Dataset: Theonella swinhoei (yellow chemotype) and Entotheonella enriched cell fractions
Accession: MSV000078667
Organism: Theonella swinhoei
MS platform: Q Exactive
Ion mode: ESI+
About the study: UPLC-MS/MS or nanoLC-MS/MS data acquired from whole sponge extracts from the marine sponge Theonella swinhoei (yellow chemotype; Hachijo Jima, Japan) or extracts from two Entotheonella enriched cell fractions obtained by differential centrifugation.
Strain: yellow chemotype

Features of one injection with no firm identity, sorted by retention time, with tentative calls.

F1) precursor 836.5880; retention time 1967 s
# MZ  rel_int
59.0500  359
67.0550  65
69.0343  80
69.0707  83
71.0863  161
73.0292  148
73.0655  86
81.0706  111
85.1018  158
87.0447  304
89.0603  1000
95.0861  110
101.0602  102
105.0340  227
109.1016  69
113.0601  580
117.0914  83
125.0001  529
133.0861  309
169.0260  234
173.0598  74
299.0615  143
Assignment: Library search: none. Formula: undetermined. Low-mass fragments fit 89.0603 C4H9O2+, 87.0447 C4H7O2+, 85.1018 C6H13+, 81.0706 C6H9+, 73.0292 C3H5O2+, 71.0863 C5H11+, 69.0707 C5H9+, 67.0550 C5H7+, 59.0500 C3H7O+. Commonly read as 89.0603 (polyethylene glycol unit), though other structures fit.

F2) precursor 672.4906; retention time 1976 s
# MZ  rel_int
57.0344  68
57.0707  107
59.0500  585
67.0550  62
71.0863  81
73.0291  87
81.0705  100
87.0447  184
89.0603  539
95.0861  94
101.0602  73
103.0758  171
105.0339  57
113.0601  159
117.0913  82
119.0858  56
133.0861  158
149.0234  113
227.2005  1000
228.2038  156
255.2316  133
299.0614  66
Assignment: Tentatively CCCCCCCCCCCC(=O)OCCOCCOCCOCCOCCOCCOCCOCCOCCOCCOC or a related isomer (C33H66O12, [M+NH4]+). Estimated probability 0.52.
Peak formulas, by exact mass: 57.0344: C3H5O+; 57.0707: C4H9+; 59.0500: C3H7O+; 67.0550: C5H7+; 71.0863: C5H11+; 73.0291: C3H5O2+; 81.0705: C6H9+; 87.0447: C4H7O2+; 89.0603: C4H9O2+; 95.0861: C7H11+; 101.0602: C5H9O2+; 103.0758: C5H11O2+; 105.0339: C7H5O+; 113.0601: C6H9O2+; 117.0913: C6H13O2+; 119.0858: C9H11+; 227.2005: C14H27O2+; 255.2316: C16H31O2+
Structure candidates for C33H66O12 [M+NH4]+, most likely first: 40% CCCCCCCCCCCC(=O)OCCOCCOCCOCCOCCOCCOCCOCCOCCOCCOC; 60% not listed

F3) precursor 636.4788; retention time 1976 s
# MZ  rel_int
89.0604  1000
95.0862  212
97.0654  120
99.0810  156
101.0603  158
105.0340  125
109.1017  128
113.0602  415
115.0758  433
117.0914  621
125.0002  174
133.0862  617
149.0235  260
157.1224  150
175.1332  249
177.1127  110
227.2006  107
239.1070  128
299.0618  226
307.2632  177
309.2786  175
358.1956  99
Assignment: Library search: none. Formula: undetermined. Low-mass fragments fit 89.0604 C4H9O2+. Commonly read as 89.0604 (polyethylene glycol unit), though other structures fit.

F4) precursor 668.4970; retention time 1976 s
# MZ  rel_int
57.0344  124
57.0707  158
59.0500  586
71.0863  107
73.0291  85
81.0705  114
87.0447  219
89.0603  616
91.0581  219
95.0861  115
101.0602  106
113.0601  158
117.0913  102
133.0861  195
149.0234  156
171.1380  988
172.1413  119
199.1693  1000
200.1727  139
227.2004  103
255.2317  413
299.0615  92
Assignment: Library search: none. Formula: undetermined. Low-mass fragments fit 89.0603 C4H9O2+, 87.0447 C4H7O2+, 81.0705 C6H9+, 73.0291 C3H5O2+, 71.0863 C5H11+, 59.0500 C3H7O+, 57.0707 C4H9+, 57.0344 C3H5O+. Commonly read as 89.0603 (polyethylene glycol unit), though other structures fit.

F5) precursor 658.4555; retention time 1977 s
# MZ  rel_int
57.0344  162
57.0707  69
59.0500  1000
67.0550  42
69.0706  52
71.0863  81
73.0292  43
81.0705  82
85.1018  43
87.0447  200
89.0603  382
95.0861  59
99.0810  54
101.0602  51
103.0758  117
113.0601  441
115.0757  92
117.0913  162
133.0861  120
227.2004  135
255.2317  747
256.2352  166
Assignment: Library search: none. Formula candidates: C35H64NO10+ (score 0.08, explains 95%). Low-mass fragments fit 89.0603 C4H9O2+, 87.0447 C4H7O2+, 81.0705 C6H9+, 71.0863 C5H11+, 69.0706 C5H9+, 59.0500 C3H7O+, 57.0707 C4H9+, 57.0344 C3H5O+. Commonly read as 89.0603 (polyethylene glycol unit), though other structures fit.

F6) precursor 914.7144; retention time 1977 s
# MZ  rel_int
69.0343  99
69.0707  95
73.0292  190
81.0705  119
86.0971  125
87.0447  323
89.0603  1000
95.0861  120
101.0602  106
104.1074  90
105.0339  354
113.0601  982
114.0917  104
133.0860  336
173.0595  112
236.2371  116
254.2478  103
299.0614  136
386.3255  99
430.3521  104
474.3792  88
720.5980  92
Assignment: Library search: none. Formula: undetermined. Low-mass fragments fit 104.1074 C5H14NO+, 89.0603 C4H9O2+, 87.0447 C4H7O2+, 86.0971 C5H12N+, 81.0705 C6H9+, 73.0292 C3H5O2+, 69.0707 C5H9+. Commonly read as 89.0603 (polyethylene glycol unit), though other structures fit.

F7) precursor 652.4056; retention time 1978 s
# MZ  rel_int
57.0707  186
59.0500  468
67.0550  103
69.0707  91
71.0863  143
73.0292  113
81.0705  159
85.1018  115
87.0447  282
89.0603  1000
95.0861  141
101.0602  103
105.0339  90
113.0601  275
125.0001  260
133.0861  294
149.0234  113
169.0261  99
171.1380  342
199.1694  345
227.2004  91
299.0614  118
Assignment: Best ion formula, uncertain: C35H58NO10+. The call may need more than this one scan. Estimated probability 0.64.
Peak formulas, by exact mass: 57.0707: C4H9+; 59.0500: C3H7O+; 67.0550: C5H7+; 69.0707: C5H9+; 71.0863: C5H11+; 73.0292: C3H5O2+; 81.0705: C6H9+; 85.1018: C6H13+; 87.0447: C4H7O2+; 95.0861: C7H11+; 101.0602: C5H9O2+; 105.0339: C7H5O+; 113.0601: C6H9O2+; 171.1380: C10H19O2+; 199.1694: C12H23O2+; 227.2004: C14H27O2+

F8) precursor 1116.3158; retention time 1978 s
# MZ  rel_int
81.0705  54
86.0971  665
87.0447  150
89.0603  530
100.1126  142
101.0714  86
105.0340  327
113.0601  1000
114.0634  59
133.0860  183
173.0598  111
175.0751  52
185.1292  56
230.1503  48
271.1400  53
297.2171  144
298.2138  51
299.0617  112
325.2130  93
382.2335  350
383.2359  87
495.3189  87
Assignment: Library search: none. Formula: undetermined. Low-mass fragments fit 101.0714 C4H9N2O+, 100.1126 C6H14N+, 89.0603 C4H9O2+, 87.0447 C4H7O2+, 86.0971 C5H12N+, 81.0705 C6H9+. Commonly read as 89.0603 (polyethylene glycol unit), though other structures fit.

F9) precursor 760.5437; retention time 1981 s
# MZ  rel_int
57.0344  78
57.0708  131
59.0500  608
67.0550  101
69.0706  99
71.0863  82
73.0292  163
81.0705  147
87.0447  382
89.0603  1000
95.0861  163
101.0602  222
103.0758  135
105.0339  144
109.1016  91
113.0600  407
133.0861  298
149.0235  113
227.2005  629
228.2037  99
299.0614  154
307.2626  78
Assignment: Tentatively CCCCCCCCCCCC(=O)OCCOCCOCCOCCOCCOCCOCCOCCOCCOCCOCCOCCOC or a related isomer (C37H74O14, [M+NH4]+). Estimated probability 0.51.
Peak formulas, by exact mass: 57.0344: C3H5O+; 57.0708: C4H9+; 59.0500: C3H7O+; 67.0550: C5H7+; 69.0706: C5H9+; 71.0863: C5H11+; 73.0292: C3H5O2+; 81.0705: C6H9+; 87.0447: C4H7O2+; 89.0603: C4H9O2+; 95.0861: C7H11+; 101.0602: C5H9O2+; 103.0758: C5H11O2+; 105.0339: C7H5O+; 109.1016: C8H13+; 113.0600: C6H9O2+; 227.2005: C14H27O2+; 307.2626: C20H35O2+
Structure candidates for C37H74O14 [M+NH4]+, most likely first: 33% CCCCCCCCCCCC(=O)OCCOCCOCCOCCOCCOCCOCCOCCOCCOCCOCCOCCOC; 67% not listed

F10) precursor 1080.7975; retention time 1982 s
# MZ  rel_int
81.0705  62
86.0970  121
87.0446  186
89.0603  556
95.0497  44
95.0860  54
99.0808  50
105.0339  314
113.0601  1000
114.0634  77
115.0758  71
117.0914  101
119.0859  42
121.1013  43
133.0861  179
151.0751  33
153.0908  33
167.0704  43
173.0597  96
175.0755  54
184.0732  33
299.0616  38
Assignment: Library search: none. Formula: undetermined. Low-mass fragments fit 89.0603 C4H9O2+, 87.0446 C4H7O2+, 86.0970 C5H12N+, 81.0705 C6H9+. Commonly read as 89.0603 (polyethylene glycol unit), though other structures fit.

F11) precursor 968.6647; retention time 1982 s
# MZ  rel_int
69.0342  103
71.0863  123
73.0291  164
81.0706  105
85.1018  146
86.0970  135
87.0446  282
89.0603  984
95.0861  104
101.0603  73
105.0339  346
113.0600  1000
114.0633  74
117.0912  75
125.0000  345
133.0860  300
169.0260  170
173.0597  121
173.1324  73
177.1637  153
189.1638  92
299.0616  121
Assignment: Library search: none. Formula: undetermined. Low-mass fragments fit 89.0603 C4H9O2+, 87.0446 C4H7O2+, 86.0970 C5H12N+, 85.1018 C6H13+, 81.0706 C6H9+, 73.0291 C3H5O2+, 71.0863 C5H11+. Commonly read as 89.0603 (polyethylene glycol unit), though other structures fit.

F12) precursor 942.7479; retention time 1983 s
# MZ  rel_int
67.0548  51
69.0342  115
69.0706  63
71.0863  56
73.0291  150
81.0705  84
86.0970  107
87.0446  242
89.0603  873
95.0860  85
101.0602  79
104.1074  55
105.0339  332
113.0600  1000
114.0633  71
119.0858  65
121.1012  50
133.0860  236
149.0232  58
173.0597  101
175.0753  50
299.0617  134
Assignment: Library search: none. Formula: undetermined. Low-mass fragments fit 104.1074 C5H14NO+, 89.0603 C4H9O2+, 87.0446 C4H7O2+, 86.0970 C5H12N+, 81.0705 C6H9+, 73.0291 C3H5O2+, 71.0863 C5H11+, 69.0706 C5H9+, 67.0548 C5H7+. Commonly read as 89.0603 (polyethylene glycol unit), though other structures fit.

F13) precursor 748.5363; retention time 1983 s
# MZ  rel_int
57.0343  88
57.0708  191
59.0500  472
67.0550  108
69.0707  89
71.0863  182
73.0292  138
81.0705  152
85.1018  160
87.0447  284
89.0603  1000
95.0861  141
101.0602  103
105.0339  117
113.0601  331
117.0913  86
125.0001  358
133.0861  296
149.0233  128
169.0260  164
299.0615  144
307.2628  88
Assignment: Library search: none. Formula: undetermined. Low-mass fragments fit 89.0603 C4H9O2+, 87.0447 C4H7O2+, 85.1018 C6H13+, 81.0705 C6H9+, 73.0292 C3H5O2+, 71.0863 C5H11+, 69.0707 C5H9+, 67.0550 C5H7+, 59.0500 C3H7O+, 57.0708 C4H9+, 57.0343 C3H5O+. Commonly read as 89.0603 (polyethylene glycol unit), though other structures fit.

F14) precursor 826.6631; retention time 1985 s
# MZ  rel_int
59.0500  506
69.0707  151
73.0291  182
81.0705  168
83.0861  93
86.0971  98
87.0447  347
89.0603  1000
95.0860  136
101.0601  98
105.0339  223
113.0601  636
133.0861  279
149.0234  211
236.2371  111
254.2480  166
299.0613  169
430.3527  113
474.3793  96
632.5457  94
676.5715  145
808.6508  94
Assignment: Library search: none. Formula: undetermined. Low-mass fragments fit 89.0603 C4H9O2+, 87.0447 C4H7O2+, 86.0971 C5H12N+, 83.0861 C6H11+, 81.0705 C6H9+, 73.0291 C3H5O2+, 69.0707 C5H9+, 59.0500 C3H7O+. Commonly read as 89.0603 (polyethylene glycol unit), though other structures fit.

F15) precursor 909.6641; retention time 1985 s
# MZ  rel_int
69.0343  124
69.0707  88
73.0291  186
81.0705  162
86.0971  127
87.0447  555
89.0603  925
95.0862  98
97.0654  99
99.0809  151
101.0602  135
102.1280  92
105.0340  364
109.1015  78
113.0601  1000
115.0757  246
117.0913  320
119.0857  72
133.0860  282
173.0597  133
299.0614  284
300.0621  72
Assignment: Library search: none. Formula: undetermined. Low-mass fragments fit 102.1280 C6H16N+, 89.0603 C4H9O2+, 87.0447 C4H7O2+, 86.0971 C5H12N+, 81.0705 C6H9+, 73.0291 C3H5O2+, 69.0707 C5H9+. Commonly read as 89.0603 (polyethylene glycol unit), though other structures fit.

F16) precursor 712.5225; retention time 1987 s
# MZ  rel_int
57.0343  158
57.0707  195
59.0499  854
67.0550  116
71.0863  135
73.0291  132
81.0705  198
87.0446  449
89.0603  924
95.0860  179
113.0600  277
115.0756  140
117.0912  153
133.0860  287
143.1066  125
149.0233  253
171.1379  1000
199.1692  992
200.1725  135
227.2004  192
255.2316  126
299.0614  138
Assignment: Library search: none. Formula: undetermined. Low-mass fragments fit 89.0603 C4H9O2+, 87.0446 C4H7O2+, 81.0705 C6H9+, 73.0291 C3H5O2+, 71.0863 C5H11+, 67.0550 C5H7+, 59.0499 C3H7O+, 57.0707 C4H9+, 57.0343 C3H5O+. Commonly read as 89.0603 (polyethylene glycol unit), though other structures fit.

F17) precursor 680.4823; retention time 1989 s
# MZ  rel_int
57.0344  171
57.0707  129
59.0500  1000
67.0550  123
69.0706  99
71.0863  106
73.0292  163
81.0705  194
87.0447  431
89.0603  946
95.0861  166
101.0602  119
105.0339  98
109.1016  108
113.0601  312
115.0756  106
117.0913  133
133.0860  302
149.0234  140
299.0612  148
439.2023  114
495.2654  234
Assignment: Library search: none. Formula: undetermined. Low-mass fragments fit 89.0603 C4H9O2+, 87.0447 C4H7O2+, 81.0705 C6H9+, 73.0292 C3H5O2+, 71.0863 C5H11+, 69.0706 C5H9+, 67.0550 C5H7+, 59.0500 C3H7O+, 57.0707 C4H9+, 57.0344 C3H5O+. Commonly read as 89.0603 (polyethylene glycol unit), though other structures fit.

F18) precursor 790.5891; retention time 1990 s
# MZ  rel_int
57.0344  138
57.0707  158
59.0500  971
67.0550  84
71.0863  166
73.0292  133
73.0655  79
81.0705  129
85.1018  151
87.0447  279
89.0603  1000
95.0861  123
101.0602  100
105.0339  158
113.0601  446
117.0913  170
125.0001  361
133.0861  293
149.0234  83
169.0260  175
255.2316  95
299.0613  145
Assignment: Best ion formula, uncertain: C39H84NO14+. The call may need more than this one scan. Estimated probability 0.57.
Peak formulas, by exact mass: 57.0344: C3H5O+; 57.0707: C4H9+; 59.0500: C3H7O+; 67.0550: C5H7+; 71.0863: C5H11+; 73.0292: C3H5O2+; 73.0655: C4H9O+; 81.0705: C6H9+; 85.1018: C6H13+; 87.0447: C4H7O2+; 89.0603: C4H9O2+; 95.0861: C7H11+; 101.0602: C5H9O2+; 105.0339: C7H5O+; 113.0601: C6H9O2+; 117.0913: C6H13O2+; 255.2316: C16H31O2+
Structure candidates for C39H80O14 [M+NH4]+, most likely first: 14% CCCCCCCCCCCCCOCCOCCOCCOCCOCCOCCOCCOCCOCCOCCOCCOCCOCCO; 3% CC(C)CCCCCCCCCCOCCOCCOCCOCCOCCOCCOCCOCCOCCOCCOCCOCCOCCO; 83% not listed

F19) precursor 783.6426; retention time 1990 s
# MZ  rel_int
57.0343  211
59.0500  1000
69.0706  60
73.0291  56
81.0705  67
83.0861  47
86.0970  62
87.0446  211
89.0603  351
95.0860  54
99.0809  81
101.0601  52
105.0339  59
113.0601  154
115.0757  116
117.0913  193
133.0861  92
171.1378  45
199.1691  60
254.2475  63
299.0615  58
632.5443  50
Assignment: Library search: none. Formula: undetermined. Low-mass fragments fit 89.0603 C4H9O2+, 87.0446 C4H7O2+, 86.0970 C5H12N+, 81.0705 C6H9+, 73.0291 C3H5O2+, 69.0706 C5H9+, 59.0500 C3H7O+, 57.0343 C3H5O+. Commonly read as 89.0603 (polyethylene glycol unit), though other structures fit.

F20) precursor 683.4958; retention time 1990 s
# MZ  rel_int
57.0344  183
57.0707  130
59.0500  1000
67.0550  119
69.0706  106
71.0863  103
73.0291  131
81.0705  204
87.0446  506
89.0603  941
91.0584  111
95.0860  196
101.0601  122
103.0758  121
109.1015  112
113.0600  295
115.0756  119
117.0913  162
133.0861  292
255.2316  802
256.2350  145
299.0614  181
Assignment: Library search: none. Formula: undetermined. Low-mass fragments fit 89.0603 C4H9O2+, 87.0446 C4H7O2+, 81.0705 C6H9+, 73.0291 C3H5O2+, 71.0863 C5H11+, 69.0706 C5H9+, 67.0550 C5H7+, 59.0500 C3H7O+, 57.0707 C4H9+, 57.0344 C3H5O+. Commonly read as 89.0603 (polyethylene glycol unit), though other structures fit.

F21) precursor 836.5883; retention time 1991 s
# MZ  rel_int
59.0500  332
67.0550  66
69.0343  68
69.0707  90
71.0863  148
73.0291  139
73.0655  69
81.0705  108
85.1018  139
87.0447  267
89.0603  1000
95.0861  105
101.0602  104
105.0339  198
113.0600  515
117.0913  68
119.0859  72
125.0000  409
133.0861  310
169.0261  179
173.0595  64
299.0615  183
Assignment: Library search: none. Formula: undetermined. Low-mass fragments fit 89.0603 C4H9O2+, 87.0447 C4H7O2+, 85.1018 C6H13+, 81.0705 C6H9+, 73.0291 C3H5O2+, 71.0863 C5H11+, 69.0707 C5H9+, 67.0550 C5H7+, 59.0500 C3H7O+. Commonly read as 89.0603 (polyethylene glycol unit), though other structures fit.

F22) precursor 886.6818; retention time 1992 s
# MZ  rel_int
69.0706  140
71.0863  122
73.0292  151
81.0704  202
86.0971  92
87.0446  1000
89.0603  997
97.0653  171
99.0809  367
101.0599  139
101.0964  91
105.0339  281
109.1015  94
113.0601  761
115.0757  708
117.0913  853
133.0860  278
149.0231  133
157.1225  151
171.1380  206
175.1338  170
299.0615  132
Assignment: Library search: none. Formula: undetermined. Low-mass fragments fit 89.0603 C4H9O2+, 87.0446 C4H7O2+, 86.0971 C5H12N+, 73.0292 C3H5O2+, 71.0863 C5H11+, 69.0706 C5H9+. Commonly read as 89.0603 (polyethylene glycol unit), though other structures fit.
